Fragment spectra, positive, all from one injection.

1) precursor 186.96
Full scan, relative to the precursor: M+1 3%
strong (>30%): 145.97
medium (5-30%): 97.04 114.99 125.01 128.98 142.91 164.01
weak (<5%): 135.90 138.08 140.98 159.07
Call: Likely inorganic or metal-containing ion. A better scan would help confirm this. RT = 31.0 min Collision energy 35.

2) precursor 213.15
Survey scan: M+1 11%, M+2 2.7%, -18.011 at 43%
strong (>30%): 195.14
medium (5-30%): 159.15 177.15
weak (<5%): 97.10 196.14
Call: Best ion formula, uncertain: C12H21O3+. A better scan would help confirm this. RT = 31.0 min Collision energy 35.

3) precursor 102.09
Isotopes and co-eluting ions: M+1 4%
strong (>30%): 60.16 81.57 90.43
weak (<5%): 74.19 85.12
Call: Best ion formula, uncertain: C5H12NO+. A better scan would help confirm this. RT = 31.0 min Collision energy 35.

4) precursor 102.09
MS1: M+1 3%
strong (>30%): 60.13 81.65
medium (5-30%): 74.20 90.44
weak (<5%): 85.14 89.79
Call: Best ion formula, uncertain: C5H12NO+. A better scan would help confirm this. RT = 31.1 min Collision energy 35.

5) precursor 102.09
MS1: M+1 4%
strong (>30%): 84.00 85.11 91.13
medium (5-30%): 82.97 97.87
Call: Best ion formula, uncertain: C5H12NO+. A better scan would help confirm this. RT = 31.2 min Collision energy 35.

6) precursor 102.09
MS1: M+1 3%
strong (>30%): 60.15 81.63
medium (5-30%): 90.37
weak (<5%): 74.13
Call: Best ion formula, uncertain: C5H12NO+. A better scan would help confirm this. RT = 31.2 min Collision energy 35.

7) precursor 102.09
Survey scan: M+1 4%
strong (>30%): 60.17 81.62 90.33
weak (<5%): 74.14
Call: Best ion formula, uncertain: C5H12NO+. A better scan would help confirm this. RT = 31.2 min Collision energy 35.

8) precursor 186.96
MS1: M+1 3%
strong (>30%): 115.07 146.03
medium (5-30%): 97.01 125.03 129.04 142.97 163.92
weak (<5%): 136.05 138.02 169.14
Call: Likely inorganic or metal-containing ion. A better scan would help confirm this. RT = 31.5 min Collision energy 35.

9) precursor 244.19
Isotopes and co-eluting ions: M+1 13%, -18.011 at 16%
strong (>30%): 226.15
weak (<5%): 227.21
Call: Ion formula C13H26NO3+; adduct and structure open. A better scan would help confirm this. RT = 31.5 min Collision energy 35.

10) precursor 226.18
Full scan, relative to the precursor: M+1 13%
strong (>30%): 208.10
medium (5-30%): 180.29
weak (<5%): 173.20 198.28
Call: Ion formula C13H24NO2+; adduct and structure open. Another ion of the same compound would help confirm this. RT = 31.6 min Collision energy 35.

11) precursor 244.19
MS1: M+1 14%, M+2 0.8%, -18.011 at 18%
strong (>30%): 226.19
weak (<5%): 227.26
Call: Ion formula C13H26NO3+; adduct and structure open. A better scan would help confirm this. RT = 31.6 min Collision energy 35.

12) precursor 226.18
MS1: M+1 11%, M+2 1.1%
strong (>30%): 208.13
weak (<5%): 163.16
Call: Ion formula C13H24NO2+; adduct and structure open. Another ion of the same compound would help confirm this. RT = 31.6 min Collision energy 35.

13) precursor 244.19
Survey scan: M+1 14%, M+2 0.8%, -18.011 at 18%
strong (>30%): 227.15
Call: Ion formula C13H26NO3+; adduct and structure open. A better scan would help confirm this. RT = 31.6 min Collision energy 35.

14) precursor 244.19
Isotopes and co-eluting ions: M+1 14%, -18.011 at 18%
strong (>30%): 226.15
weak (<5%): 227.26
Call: Ion formula C13H26NO3+; adduct and structure open. A better scan would help confirm this. RT = 31.6 min Collision energy 35.

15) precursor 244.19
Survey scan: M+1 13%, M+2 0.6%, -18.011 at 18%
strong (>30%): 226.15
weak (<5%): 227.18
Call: Ion formula C13H26NO3+; adduct and structure open. A better scan would help confirm this. RT = 31.7 min Collision energy 35.

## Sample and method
Listed for the study as a whole: Physcomitrium patens, blank sample
Mass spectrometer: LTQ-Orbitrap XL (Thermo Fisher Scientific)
This injection: tissue: gametophore; strain: Gransden; treatment: 18O treatment; organism: Physcomitrium patens
Title: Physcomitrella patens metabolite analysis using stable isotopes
